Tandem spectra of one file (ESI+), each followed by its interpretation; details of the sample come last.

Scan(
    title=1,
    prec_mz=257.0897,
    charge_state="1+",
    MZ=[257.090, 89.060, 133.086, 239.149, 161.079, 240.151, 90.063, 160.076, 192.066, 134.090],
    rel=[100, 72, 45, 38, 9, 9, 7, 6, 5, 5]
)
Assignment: Composition C12H14N2NaO3+; not identified further. Another ion of the same compound would help confirm this. RT 1.1 min.

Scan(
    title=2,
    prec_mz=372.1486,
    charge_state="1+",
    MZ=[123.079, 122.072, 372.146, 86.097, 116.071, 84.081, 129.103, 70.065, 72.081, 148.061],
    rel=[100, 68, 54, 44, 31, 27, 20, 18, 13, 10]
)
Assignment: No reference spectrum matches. Formula: undetermined. Fragments with one fitting formula: 148.061 C5H10NO4+, 129.103 C6H13N2O+, 122.072 C6H8N3+, 116.071 C5H10NO2+, 86.097 C5H12N+, 84.081 C5H10N+, 72.081 C4H10N+, 70.065 C4H8N+. RT 2.0 min.

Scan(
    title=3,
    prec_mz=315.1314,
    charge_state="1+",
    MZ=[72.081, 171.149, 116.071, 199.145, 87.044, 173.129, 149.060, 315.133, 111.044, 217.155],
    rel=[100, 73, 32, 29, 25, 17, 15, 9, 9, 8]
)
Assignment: Best ion formula, uncertain: C15H20N2NaO4+. Another ion of the same compound would help confirm this. RT 1.9 min.
Peaks:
- 315.133: C15H20N2NaO4+ (precursor)
- 173.129: C8H17N2O2+
- 149.060: C9H9O2+
- 116.071: C5H10NO2+
- 111.044: C6H7O2+
- 87.044: C4H7O2+
- 72.081: C4H10N+

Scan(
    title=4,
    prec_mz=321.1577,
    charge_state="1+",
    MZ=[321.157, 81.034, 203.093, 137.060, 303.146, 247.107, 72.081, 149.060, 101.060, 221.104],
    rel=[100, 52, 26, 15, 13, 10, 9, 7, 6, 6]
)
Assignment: Best ion formula, uncertain: C18H22N2NaO2+. RT 1.8 min.
Peaks:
- 321.157: C18H22N2NaO2+ (precursor)
- 203.093: C10H14NNaO2+•
- 149.060: C9H9O2+
- 137.060: C8H9O2+
- 101.060: C5H9O2+
- 81.034: C5H5O+
- 72.081: C4H10N+

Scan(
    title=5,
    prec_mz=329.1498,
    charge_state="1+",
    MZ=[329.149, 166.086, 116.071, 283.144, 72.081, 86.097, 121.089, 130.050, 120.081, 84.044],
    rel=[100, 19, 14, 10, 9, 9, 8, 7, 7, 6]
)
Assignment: Tentatively Tyr-Phe, NC(Cc1ccc(O)cc1)C(=O)NC(Cc1ccccc1)C(=O)O or a related isomer (C18H20N2O4, [M+H]+). Class: Carboxylic acids and derivatives. RT 1.2 min.
Peaks:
- 329.149: C18H21N2O4+ (precursor)
- 283.144: C17H19N2O2+ (CH2O2 lost)
- 166.086: C9H12NO2+
- 130.050: C5H8NO3+
- 121.089: C8H11N+•
- 120.081: C8H10N+
- 116.071: C5H10NO2+
- 86.097: C5H12N+
- 84.044: C4H6NO+
- 72.081: C4H10N+

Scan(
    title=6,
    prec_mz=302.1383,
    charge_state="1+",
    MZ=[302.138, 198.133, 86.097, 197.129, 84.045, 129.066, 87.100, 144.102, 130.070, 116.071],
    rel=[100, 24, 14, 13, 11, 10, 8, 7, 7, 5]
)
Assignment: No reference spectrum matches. Formula: undetermined. Fragments with one fitting formula: 144.102 C7H14NO2+, 129.066 C5H9N2O2+, 116.071 C5H10NO2+, 86.097 C5H12N+, 84.045 C4H6NO+. RT 1.8 min.

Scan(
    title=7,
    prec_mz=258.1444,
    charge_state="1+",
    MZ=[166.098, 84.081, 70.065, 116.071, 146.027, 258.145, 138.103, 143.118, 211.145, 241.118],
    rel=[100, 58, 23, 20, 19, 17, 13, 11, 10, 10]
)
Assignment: Likely formula C11H19N3O4 ([M+H]+, ion C11H20N3O4+). RT 0.4 min.
Peaks:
- 258.145: C11H20N3O4+ (precursor)
- 241.118: C11H17N2O4+ (NH3 lost)
- 166.098: C8H12N3O+ (C3H8O3 lost)
- 143.118: C7H15N2O+
- 138.103: C7H12N3+
- 116.071: C5H10NO2+
- 84.081: C5H10N+
- 70.065: C4H8N+

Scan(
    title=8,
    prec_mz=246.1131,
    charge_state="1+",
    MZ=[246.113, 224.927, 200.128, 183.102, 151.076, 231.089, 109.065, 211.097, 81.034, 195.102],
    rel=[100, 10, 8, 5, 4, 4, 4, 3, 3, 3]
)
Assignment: Best ion formula, uncertain: C14H16NO3+. This scan alone may not settle the call. RT 1.5 min.
Peaks:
- 246.113: C14H16NO3+ (precursor)
- 231.089: C13H13NO3+•
- 151.076: C9H11O2+ (C5H5NO lost)
- 109.065: C7H9O+
- 81.034: C5H5O+

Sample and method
Organism: Homo sapiens
Instrument: Q Exactive
Study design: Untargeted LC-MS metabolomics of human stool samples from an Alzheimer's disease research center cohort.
Material: stool
Dataset: U19 Stanford ADRC Samples
